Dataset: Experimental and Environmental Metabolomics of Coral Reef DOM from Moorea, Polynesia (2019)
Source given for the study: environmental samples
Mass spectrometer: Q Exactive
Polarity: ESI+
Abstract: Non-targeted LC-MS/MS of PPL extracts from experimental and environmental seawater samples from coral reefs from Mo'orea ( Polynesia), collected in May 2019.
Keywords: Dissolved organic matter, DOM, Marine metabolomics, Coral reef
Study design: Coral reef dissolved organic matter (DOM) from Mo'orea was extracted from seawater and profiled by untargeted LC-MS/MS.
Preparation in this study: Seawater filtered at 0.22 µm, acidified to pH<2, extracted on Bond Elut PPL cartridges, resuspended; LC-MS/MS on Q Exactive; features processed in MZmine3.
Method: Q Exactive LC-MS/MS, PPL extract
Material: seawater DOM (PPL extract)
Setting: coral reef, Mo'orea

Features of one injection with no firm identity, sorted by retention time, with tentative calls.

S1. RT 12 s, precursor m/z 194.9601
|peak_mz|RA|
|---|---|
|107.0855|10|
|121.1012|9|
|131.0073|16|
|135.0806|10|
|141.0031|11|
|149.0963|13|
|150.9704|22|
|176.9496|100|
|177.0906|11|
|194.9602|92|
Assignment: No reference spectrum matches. Formula: undetermined. Mass differences fit H2O to 176.9496, CO2 to 150.9704.

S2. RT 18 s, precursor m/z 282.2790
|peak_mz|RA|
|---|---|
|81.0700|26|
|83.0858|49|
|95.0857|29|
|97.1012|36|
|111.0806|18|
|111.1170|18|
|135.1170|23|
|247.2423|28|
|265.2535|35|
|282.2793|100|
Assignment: Tentatively the lipid FA 18:1 amide (C18H35NO, [M+H]+).
Peak formulas, by exact mass: 282.2793: precursor; 265.2535: C18H33O+; 247.2423: C18H31+; 135.1170: C10H15+; 111.1170: C8H15+; 111.0806: C7H11O+; 97.1012: C7H13+; 95.0857: C7H11+; 83.0858: C6H11+; 81.0700: C6H9+

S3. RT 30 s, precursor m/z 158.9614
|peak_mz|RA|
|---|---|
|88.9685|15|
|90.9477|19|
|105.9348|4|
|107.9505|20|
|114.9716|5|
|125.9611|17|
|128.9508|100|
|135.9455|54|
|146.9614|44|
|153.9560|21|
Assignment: Reads as inorganic or metal-containing ion.

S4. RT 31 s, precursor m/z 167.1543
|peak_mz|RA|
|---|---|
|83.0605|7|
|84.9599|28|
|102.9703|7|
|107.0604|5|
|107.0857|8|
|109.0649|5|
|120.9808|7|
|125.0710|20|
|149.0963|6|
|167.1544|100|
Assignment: Best ion formula, uncertain: C10H19N2+. This spectrum alone may not be enough to confirm it.

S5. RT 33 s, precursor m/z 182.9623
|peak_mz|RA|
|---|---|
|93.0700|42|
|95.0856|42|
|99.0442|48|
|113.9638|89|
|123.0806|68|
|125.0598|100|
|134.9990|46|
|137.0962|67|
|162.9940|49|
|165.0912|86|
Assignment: Reads as inorganic or metal-containing ion. This scan alone may not settle the call.

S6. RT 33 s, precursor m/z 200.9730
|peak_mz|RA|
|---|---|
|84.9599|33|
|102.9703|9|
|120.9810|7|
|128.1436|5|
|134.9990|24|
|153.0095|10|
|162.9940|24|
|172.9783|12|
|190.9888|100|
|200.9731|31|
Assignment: Likely calcium adduct ion: CaC8H3NO3+.

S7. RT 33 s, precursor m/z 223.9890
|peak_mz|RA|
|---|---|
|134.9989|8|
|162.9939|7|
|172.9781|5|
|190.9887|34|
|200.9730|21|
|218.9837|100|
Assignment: Reads as metal adduct ion.

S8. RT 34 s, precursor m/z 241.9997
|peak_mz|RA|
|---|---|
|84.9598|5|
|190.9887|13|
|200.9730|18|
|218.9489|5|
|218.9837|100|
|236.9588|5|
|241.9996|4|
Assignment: Reads as inorganic or metal-containing ion.

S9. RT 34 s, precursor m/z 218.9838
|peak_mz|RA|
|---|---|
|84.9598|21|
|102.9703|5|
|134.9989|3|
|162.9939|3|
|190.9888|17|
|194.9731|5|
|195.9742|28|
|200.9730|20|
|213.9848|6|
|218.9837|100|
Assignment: Reads as inorganic or metal-containing ion.

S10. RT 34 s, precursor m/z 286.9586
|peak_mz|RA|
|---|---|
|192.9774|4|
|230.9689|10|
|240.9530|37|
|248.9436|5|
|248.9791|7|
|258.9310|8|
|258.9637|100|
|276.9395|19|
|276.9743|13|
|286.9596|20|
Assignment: Reads as inorganic or metal-containing ion.

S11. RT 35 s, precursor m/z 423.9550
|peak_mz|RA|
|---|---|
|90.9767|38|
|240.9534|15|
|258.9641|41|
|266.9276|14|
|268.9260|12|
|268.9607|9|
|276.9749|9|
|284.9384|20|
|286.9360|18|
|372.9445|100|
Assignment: Reads as inorganic or metal-containing ion.

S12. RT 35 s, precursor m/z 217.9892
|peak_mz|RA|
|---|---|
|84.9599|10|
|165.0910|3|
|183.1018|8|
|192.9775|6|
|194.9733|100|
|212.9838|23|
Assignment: Reads as inorganic or metal-containing ion.

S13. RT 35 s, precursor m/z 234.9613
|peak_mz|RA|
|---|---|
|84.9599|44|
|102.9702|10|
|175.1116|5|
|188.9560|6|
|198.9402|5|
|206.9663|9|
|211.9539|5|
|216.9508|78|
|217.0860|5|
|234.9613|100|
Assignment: Reads as inorganic or metal-containing ion.

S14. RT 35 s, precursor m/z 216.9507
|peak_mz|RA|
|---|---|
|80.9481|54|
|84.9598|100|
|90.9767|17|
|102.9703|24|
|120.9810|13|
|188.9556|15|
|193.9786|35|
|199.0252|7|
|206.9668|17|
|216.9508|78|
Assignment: Reads as inorganic or metal-containing ion.

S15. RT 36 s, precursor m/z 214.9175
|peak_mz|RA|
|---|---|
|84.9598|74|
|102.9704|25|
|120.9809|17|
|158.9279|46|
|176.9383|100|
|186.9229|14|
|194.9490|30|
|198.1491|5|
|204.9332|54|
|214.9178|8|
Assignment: Reads as inorganic or metal-containing ion.

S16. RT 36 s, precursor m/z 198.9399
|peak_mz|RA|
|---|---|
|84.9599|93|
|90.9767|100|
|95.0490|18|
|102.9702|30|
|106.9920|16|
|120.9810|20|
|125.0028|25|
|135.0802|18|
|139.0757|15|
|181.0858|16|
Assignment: Likely calcium adduct ion: CaCH3O9+.

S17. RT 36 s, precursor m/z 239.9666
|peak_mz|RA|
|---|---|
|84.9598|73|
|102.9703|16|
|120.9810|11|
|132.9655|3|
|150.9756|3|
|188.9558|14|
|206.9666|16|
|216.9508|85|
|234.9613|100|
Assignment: Reads as inorganic or metal-containing ion.

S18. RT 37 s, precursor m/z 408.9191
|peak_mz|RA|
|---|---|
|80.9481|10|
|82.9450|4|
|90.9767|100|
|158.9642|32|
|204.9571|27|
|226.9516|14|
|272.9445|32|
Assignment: Reads as inorganic or metal-containing ion.

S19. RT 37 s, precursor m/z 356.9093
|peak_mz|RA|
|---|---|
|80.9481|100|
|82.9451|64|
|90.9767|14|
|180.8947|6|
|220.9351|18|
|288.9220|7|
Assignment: Reads as inorganic or metal-containing ion.

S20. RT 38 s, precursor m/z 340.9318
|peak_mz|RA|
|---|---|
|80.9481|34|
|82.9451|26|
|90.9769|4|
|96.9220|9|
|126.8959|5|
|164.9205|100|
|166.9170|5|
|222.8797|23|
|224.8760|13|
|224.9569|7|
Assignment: Reads as inorganic or metal-containing ion.

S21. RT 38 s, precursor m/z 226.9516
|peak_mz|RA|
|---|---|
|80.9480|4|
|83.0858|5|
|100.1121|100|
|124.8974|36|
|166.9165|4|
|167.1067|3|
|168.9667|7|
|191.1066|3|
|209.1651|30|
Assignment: Likely salt cluster ion: C3H3O6Na4+. This scan alone may not settle the call.

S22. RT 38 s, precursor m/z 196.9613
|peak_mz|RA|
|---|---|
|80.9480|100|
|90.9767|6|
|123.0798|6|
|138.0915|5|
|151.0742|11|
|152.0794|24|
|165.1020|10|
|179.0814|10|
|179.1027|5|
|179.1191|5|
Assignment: Reads as inorganic or metal-containing ion. This scan alone may not settle the call.

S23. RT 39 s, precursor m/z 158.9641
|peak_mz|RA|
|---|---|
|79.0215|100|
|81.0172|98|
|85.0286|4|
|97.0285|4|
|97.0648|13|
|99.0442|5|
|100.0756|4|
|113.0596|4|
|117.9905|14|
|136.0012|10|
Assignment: Reads as inorganic or metal-containing ion. This scan alone may not settle the call.

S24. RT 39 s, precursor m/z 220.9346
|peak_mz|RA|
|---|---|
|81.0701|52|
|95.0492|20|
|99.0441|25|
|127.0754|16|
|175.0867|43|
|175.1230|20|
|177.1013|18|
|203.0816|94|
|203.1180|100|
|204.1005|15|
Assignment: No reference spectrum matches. Formula: undetermined.

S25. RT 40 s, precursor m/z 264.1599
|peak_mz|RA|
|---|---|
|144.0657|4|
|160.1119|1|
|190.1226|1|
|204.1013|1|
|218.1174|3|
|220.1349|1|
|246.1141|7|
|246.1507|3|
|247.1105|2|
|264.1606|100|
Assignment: Ion formula C15H22NO3+; adduct and structure open.

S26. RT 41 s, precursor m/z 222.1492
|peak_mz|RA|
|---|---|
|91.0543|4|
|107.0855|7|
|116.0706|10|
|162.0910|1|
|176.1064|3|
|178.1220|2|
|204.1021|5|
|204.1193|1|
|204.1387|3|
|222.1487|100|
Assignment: Best ion formula, uncertain: C13H20NO2+.
Peak formulas, by exact mass: 222.1487: precursor; 204.1387: C13H18NO+; 178.1220: C11H16NO+; 176.1064: C11H14NO+; 162.0910: C10H12NO+; 116.0706: C5H10NO2+; 107.0855: C8H11+; 91.0543: C7H7+

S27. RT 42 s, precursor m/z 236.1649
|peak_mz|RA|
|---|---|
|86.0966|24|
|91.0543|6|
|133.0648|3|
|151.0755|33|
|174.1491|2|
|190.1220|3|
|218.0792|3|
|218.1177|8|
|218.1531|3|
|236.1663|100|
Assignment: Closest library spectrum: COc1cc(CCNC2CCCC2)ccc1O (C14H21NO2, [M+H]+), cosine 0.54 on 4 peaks; too weak to name it. Candidate ion formulas, none certain: C14H22NO2+, score 0.88. If right, neutral C14H21NO2, [M+H]+. If C14H22NO2+: fragments: 218.1531 C14H20NO+, 190.1220 C12H16NO+, 151.0755 C9H11O2+, 133.0648 C9H9O+, 91.0543 C7H7+, 86.0966 C5H12N+.

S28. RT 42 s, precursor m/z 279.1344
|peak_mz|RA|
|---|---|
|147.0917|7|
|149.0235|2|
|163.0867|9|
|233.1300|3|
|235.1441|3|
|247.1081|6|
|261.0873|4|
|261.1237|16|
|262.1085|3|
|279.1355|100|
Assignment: Likely formula C14H18N2O4 ([M+H]+, ion C14H19N2O4+).
Peak formulas, by exact mass: 279.1355: precursor; 262.1085: C14H16NO4+; 261.1237: C14H17N2O3+; 247.1081: C13H15N2O3+; 235.1441: C13H19N2O2+; 163.0867: C9H11N2O+; 149.0235: C8H5O3+; 147.0917: C9H11N2+

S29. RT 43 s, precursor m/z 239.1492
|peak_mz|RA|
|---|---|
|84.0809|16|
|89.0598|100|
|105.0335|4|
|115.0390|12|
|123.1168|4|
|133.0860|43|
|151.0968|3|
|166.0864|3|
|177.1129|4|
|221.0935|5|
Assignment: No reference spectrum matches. Formula: undetermined. Fragments with one fitting formula: 133.0860 C6H13O3+, 89.0598 C4H9O2+, 84.0809 C5H10N+. Possible markers: 133.0860 (polyethylene glycol unit), 89.0598 (polyethylene glycol unit), 84.0809 (lysine or pipecolate immonium).

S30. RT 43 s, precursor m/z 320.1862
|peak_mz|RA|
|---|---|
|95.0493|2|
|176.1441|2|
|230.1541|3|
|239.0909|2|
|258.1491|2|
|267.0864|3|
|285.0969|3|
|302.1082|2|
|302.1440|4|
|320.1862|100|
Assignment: Best ion formula, uncertain: C18H26NO4+. This scan alone may not settle the call.

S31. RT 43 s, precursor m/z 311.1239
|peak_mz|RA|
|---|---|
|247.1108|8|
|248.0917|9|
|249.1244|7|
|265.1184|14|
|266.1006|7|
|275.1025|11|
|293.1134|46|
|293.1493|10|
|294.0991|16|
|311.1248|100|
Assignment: Likely formula C14H18N2O6 ([M+H]+, ion C14H19N2O6+).
Peak formulas, by exact mass: 311.1248: precursor; 293.1134: C14H17N2O5+; 275.1025: C14H15N2O4+; 265.1184: C13H17N2O4+; 249.1244: C13H17N2O3+; 248.0917: C13H14NO4+

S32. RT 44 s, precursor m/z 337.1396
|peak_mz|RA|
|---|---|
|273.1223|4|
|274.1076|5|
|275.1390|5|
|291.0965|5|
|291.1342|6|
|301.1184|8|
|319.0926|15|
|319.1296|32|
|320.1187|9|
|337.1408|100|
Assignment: Likely formula C16H20N2O6 ([M+H]+, ion C16H21N2O6+).
Peak formulas, by exact mass: 337.1408: precursor; 319.1296: C16H19N2O5+; 301.1184: C16H17N2O4+; 291.1342: C15H19N2O4+; 275.1390: C15H19N2O3+; 274.1076: C15H16NO4+

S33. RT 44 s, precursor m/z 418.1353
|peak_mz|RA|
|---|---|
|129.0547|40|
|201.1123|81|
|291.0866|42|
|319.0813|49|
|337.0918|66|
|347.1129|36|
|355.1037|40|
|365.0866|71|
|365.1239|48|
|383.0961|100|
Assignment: Likely formula C17H20O11 ([M+NH4]+, ion C17H24NO11+).
Peak formulas, by exact mass: 365.0866: C17H17O9+; 337.0918: C16H17O8+; 319.0813: C16H15O7+; 291.0866: C15H15O6+; 201.1123: C10H17O4+; 129.0547: C6H9O3+

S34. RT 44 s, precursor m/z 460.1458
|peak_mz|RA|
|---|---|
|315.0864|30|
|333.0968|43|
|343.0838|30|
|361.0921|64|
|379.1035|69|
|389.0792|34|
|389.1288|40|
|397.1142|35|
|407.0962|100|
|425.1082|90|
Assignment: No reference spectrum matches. Formula: undetermined. Mass differences fit H2O + NH3 to 425.1082.
